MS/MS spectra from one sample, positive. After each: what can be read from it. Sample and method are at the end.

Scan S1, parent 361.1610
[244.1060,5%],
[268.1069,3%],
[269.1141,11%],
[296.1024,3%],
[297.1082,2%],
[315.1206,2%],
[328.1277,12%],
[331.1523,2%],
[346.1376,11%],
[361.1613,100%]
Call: C15H25N2O8+; most likely C15H24N2O8 as [M+H]+. No structure assigned. Class: Carboxylic acids and derivatives. (p = 0.89). Observed at 53 s.
Fragment ions: 361.1613 C15H25N2O8+ (precursor) | 346.1376 C14H22N2O8+• | 331.1523 C14H23N2O7+ (loss of CH2O) | 328.1277 C14H20N2O7+• | 315.1206 C13H19N2O7+ (loss of C2H6O) | 297.1082 C13H17N2O6+ (loss of C2H8O2) | 296.1024 C13H16N2O6+• | 269.1141 C12H17N2O5+ (loss of C3H8O3) | 268.1069 C12H16N2O5+• | 244.1060 C10H16N2O5+•

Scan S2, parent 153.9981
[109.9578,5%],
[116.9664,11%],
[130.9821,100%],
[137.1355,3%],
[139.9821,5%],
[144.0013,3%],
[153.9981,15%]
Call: Reads as inorganic or metal-containing ion. (p = 0.80). Observed at 70 s.

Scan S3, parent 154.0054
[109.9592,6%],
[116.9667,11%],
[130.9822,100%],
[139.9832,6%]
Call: Reads as inorganic or metal-containing ion. (p = 0.80). Observed at 93 s.

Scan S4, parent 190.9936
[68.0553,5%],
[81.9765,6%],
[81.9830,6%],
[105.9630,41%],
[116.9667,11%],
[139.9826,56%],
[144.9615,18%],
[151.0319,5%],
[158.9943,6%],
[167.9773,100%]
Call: Reads as inorganic or metal-containing ion. (p = 0.80). Observed at 110 s.

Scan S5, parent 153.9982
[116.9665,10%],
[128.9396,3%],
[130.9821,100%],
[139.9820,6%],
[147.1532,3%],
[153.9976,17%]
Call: Reads as inorganic or metal-containing ion. (p = 0.80). Observed at 120 s.

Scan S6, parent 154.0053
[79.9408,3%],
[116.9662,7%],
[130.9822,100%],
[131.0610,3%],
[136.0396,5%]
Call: Reads as inorganic or metal-containing ion. This scan alone may not settle the call. (p = 0.78). Observed at 160 s.

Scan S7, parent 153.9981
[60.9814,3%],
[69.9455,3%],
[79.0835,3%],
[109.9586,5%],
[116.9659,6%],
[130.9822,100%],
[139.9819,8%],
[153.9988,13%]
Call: Reads as inorganic or metal-containing ion. (p = 0.80). Observed at 175 s.

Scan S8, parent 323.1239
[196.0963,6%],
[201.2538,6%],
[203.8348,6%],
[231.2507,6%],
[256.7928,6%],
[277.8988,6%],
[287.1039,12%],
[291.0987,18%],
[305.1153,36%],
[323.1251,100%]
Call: Best ion formula, uncertain: C15H19N2O6+. (p = 0.55). Observed at 190 s.
Fragment ions: 323.1251 C15H19N2O6+ (precursor) | 305.1153 C15H17N2O5+ (loss of H2O) | 291.0987 C14H15N2O5+ (loss of CH4O) | 287.1039 C15H15N2O4+ (loss of 2 H2O)

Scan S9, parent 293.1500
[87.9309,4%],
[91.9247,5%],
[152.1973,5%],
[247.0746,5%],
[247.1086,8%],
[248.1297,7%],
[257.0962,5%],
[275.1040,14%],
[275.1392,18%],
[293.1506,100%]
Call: Best ion formula, uncertain: C15H21N2O4+. Observed at 206 s.

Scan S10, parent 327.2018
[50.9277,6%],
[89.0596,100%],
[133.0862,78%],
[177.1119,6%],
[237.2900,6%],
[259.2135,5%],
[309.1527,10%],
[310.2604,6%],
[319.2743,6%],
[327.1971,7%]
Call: [M+H]+ of C14H30O8: heptaethylene glycol, OCCOCCOCCOCCOCCOCCOCCO. Class: Organooxygen compounds. This scan alone may not settle the call. (p = 0.92). Observed at 211 s.
Structure candidates for C14H30O8 [M+H]+, most likely first: heptaethylene glycol, OCCOCCOCCOCCOCCOCCOCCO, p=92% | none of these, p=8%
Fragment ions: 177.1119 C8H17O4+ from *CCOCCOCCOCCO | 133.0862 C6H13O3+ from *CCOCCOCCO | 89.0596 C4H9O2+ from *CCOCCO

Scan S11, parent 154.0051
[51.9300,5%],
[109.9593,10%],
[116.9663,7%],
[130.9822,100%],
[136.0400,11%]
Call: Reads as inorganic or metal-containing ion. This scan alone may not settle the call. (p = 0.72). Observed at 213 s.

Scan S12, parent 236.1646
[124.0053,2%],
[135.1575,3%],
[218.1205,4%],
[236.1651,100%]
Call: Best ion formula, uncertain: C14H22NO2+. Observed at 217 s.

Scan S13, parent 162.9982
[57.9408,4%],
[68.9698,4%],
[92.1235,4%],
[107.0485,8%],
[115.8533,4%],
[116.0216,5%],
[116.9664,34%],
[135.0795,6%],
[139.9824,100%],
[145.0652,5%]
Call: Reads as inorganic or metal-containing ion. (p = 0.80). Observed at 238 s.

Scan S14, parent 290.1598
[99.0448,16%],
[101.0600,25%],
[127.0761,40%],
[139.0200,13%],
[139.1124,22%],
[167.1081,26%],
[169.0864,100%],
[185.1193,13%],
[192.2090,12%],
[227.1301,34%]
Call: C13H24NO6+; most likely C13H20O6 as [M+NH4]+. No structure assigned. (p = 0.88). Observed at 255 s.
Structure candidates for C13H20O6 [M+NH4]+, most likely first: 6,8-dioxotridecanedioic acid, O=C(O)CCCCC(=O)CC(=O)CCCCC(=O)O, p=5% | CCC1CC(=O)OC(C)CC(=O)OC(C)CC(=O)O1, p=3% | CC(C)(CC(=O)CC(=O)CC(C)(C)C(=O)O)C(=O)O (in silico), p=3% | none of these, p=89%
Fragment ions: 169.0864 C9H13O3+ (loss of C4H11NO3) | 167.1081 C10H15O2+ (loss of C3H9NO4) | 139.1124 C9H15O+ (loss of C4H9NO5) | 127.0761 C7H11O2+ (loss of C6H13NO4) | 101.0600 C5H9O2+ (loss of C8H15NO4) | 99.0448 C5H7O2+ (loss of C8H17NO4)

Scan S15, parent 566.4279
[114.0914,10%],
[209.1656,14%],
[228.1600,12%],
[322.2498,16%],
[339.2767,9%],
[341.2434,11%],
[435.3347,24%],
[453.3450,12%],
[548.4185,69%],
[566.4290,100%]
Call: Tentatively O=C1CCCCCNC(=O)CCCCCNC(=O)CCCCCNC(=O)CCCCCNC(=O)CCCCCN1 (C30H55N5O5, [M+H]+). (p = 0.57). Observed at 293 s.
Structure candidates for C30H55N5O5 [M+H]+, most likely first: O=C1CCCCCNC(=O)CCCCCNC(=O)CCCCCNC(=O)CCCCCNC(=O)CCCCCN1, p=57% | none of these, p=43%
Fragment ions: 566.4290 C30H56N5O5+ (precursor) | 548.4185 C30H54N5O4+ (loss of H2O) | 453.3450 C24H45N4O4+ (loss of C6H11NO) | 435.3347 C24H43N4O3+ (loss of C6H13NO2) | 339.2767 C18H35N4O2+ | 322.2498 C18H32N3O2+ | 228.1600 C12H22NO3+ | 209.1656 C12H21N2O+ | 114.0914 C6H12NO+

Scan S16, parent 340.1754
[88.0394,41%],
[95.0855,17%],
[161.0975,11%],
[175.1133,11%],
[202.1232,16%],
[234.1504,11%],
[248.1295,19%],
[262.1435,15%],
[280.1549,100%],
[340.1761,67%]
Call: C17H26NO6+; most likely C17H25NO6 as [M+H]+. No structure assigned. (p = 0.75). Observed at 294 s.
Fragment ions: 340.1761 C17H26NO6+ (precursor) | 280.1549 C15H22NO4+ (loss of C2H4O2) | 262.1435 C15H20NO3+ (loss of C2H6O3) | 248.1295 C14H18NO3+ (loss of C3H8O3) | 234.1504 C14H20NO2+ (loss of C3H6O4) | 202.1232 C13H16NO+ (loss of C4H10O5) | 161.0975 C11H13O+ (loss of C6H13NO5) | 95.0855 C7H11+ | 88.0394 C3H6NO2+

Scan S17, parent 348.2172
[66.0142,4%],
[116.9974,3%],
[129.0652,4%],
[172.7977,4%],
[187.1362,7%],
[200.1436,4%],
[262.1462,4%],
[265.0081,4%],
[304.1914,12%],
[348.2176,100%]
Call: C20H30NO4+; most likely C20H29NO4 as [M+H]+. No structure assigned. (p = 0.70). Observed at 300 s.
Fragment ions: 348.2176 C20H30NO4+ (precursor) | 304.1914 C18H26NO3+ (loss of C2H4O) | 200.1436 C14H18N+ (loss of C6H12O4) | 187.1362 C13H17N+•

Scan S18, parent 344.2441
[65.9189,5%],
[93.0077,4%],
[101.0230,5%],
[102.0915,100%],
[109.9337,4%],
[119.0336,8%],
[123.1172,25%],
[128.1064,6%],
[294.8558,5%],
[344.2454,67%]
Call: C18H34NO5+; most likely C18H33NO5 as [M+H]+. No structure assigned. This scan alone may not settle the call. (p = 0.91). Observed at 310 s.
Structure candidates for C18H33NO5 [M+H]+, most likely first: CCCOC(=O)CCC(=O)OC1CC(C)(C)N(CCO)C(C)(C)C1 (in silico), p=6% | CC(C)OC(=O)CCC(=O)OC1CC(C)(C)N(CCO)C(C)(C)C1 (in silico), p=4% | none of these, p=90%
Fragment ions: 344.2454 C18H34NO5+ (precursor) | 128.1064 C7H14NO+ | 123.1172 C9H15+ | 119.0336 C4H7O4+ | 102.0915 C5H12NO+ | 101.0230 C4H5O3+

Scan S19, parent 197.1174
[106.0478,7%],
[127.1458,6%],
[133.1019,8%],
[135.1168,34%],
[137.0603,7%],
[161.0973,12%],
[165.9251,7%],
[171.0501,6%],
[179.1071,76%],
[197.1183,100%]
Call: Tentatively Loliolide, CC1(C)CC(O)CC2(C)OC(=O)C=C12 (C11H16O3, [M+H]+). (p = 0.58). Observed at 316 s.
Structure candidates for C11H16O3 [M+H]+, most likely first: Loliolide, CC1(C)CC(O)CC2(C)OC(=O)C=C12, p=58% | 1-hydroxy-8-methyl-4-oxatricyclo[4.3.1.13,8]undecan-5-one, CC12CC3CC(O)(CC(C1)C(=O)O3)C2, p=5% | 4-hydroxy-4,8,8-trimethyl-9-oxabicyclo[4.2.1]non-1-en-3-one, CC1(C)CC2CC(C)(O)C(=O)C=C1O2, p=3% | none of these, p=34%
Fragment ions: 197.1183 C11H17O3+ (precursor) | 179.1071 C11H15O2+ (loss of H2O) | 161.0973 C11H13O+ (loss of 2 H2O) | 137.0603 C8H9O2+ (loss of C3H8O) | 135.1168 C10H15+ (loss of CH2O3) | 133.1019 C10H13+ (loss of CH2O2 + H2O)

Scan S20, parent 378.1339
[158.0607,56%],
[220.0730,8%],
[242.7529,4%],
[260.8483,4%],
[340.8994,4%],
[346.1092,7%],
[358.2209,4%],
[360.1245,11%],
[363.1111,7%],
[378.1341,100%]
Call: Best ion formula, uncertain: C22H20NO5+. (p = 0.74). Observed at 326 s.
Fragment ions: 378.1341 C22H20NO5+ (precursor) | 363.1111 C21H17NO5+• | 360.1245 C22H18NO4+ (loss of H2O) | 346.1092 C21H16NO4+ (loss of CH4O) | 220.0730 C12H12O4+• | 158.0607 C10H8NO+

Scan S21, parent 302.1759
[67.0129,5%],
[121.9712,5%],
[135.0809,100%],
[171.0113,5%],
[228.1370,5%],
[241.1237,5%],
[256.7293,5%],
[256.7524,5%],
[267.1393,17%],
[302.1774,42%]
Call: Best ion formula, uncertain: C18H24NO3+. This scan alone may not settle the call. (p = 0.82). Observed at 365 s.
Fragment ions: 302.1774 C18H24NO3+ (precursor) | 267.1393 C18H19O2+ (loss of H2O + NH3) | 241.1237 C16H17O2+ (loss of C2H7NO) | 135.0809 C9H11O+ (loss of C9H13NO2)

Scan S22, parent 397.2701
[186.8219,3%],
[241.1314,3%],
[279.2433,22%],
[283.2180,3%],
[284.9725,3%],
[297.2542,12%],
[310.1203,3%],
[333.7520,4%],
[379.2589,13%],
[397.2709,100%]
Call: Best ion formula, uncertain: C21H37N2O5+. (p = 0.57). Observed at 374 s.
Fragment ions: 397.2709 C21H37N2O5+ (precursor) | 379.2589 C21H35N2O4+ (loss of H2O) | 297.2542 C17H33N2O2+ (loss of C4H4O3) | 283.2180 C19H27N2+ (loss of C2H10O5) | 279.2433 C17H31N2O+ (loss of C4H6O4) | 241.1314 C12H19NO4+•

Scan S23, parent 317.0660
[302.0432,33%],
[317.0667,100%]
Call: Composition C16H13O7+; not identified further. This scan alone may not settle the call. (p = 0.96). Observed at 400 s.
Fragment ions: 317.0667 C16H13O7+ (precursor) | 302.0432 C15H10O7+•

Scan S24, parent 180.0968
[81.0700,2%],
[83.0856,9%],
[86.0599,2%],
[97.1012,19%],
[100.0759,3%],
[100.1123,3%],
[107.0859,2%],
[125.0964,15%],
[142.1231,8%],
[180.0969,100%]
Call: C8H17ClNO+; most likely C8H16ClNO as [M+H]+. No structure assigned. What was isolated is the M+2 isotope of that ion. (p = 0.72). Observed at 408 s.

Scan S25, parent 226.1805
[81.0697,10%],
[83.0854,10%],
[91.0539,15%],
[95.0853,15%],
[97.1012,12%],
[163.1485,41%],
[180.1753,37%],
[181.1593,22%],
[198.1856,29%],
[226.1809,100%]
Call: Composition C13H24NO2+; not identified further. This scan alone may not settle the call. (p = 0.98). Observed at 542 s.
Structure candidates, most likely first: 13-amino-13-oxotridecanoic acid, NC(=O)CCCCCCCCCCCC(=O)O as [M+H-H2O]+ (in silico), p=9% | azacyclotetradecane-2,14-dione, O=C1CCCCCCCCCCCC(=O)N1 as [M+H]+, p=6% | none of these, p=85%
Fragment ions: 226.1809 C13H24NO2+ (precursor) | 198.1856 C12H24NO+ (loss of CO) | 181.1593 C12H21O+ (loss of CH3NO) | 180.1753 C12H22N+ (loss of CH2O2) | 163.1485 C12H19+ (loss of CH5NO2) | 97.1012 C7H13+ (loss of C6H11NO2) | 95.0853 C7H11+ (loss of C6H13NO2) | 91.0539 C7H7+ (loss of C6H17NO2) | 83.0854 C6H11+ (loss of C7H13NO2) | 81.0697 C6H9+ (loss of C7H15NO2)

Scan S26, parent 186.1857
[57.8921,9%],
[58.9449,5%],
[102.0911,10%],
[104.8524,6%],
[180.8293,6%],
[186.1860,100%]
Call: C11H24NO+; most likely C11H23NO as [M+H]+. No structure assigned. Observed at 578 s.

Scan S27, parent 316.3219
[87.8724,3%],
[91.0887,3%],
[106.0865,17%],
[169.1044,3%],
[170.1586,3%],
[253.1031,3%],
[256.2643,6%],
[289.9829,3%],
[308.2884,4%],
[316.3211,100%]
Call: Best ion formula, uncertain: C19H42NO2+. Observed at 587 s.

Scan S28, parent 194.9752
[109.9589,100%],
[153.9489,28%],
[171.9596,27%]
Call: Reads as inorganic or metal-containing ion. (p = 0.80). Observed at 881 s.

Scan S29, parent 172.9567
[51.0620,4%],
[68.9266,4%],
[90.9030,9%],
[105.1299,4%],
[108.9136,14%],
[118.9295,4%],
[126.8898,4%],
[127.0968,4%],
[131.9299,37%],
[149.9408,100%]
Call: Reads as inorganic or metal-containing ion. (p = 0.80). Observed at 883 s.

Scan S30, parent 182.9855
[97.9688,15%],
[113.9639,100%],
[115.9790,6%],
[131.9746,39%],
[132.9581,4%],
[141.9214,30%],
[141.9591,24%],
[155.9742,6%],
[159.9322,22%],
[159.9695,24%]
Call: Reads as inorganic or metal-containing ion. (p = 0.80). Observed at 884 s.

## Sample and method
Listed for the study as a whole: Synechococcus, environmental samples
Acquired on: LTQ Orbitrap Elite
Preparation in this study: Solid-phase extraction (PPL) of dissolved organic matter; LC-MS/MS on LTQ Orbitrap Elite in positive mode.
Method: LTQ Orbitrap Elite, positive mode, MS2
Project: DOM Interlab-LC-MS 2021 Lab 04
Accession: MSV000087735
